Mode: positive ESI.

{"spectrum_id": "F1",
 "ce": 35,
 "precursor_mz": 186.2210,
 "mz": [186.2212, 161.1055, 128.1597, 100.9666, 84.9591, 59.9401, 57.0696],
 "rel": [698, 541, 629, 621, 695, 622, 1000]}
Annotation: Ion formula C12H28N+; adduct and structure open. Some main peaks are unassigned, so the spectrum may be mixed. It comes off at 738 s.

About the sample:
Source: Homo sapiens
Acquired on: Obitrap ID-X Tribrid
Study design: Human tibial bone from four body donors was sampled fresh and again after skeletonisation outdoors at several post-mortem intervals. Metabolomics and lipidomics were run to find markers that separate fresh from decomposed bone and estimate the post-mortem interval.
Material: tibial bone
Time: 834 days post-mortem
Clinical group: deceased body donor
Decomposition stage: Skeletonised
Method: HILIC, positive ESI, metabolomics
Data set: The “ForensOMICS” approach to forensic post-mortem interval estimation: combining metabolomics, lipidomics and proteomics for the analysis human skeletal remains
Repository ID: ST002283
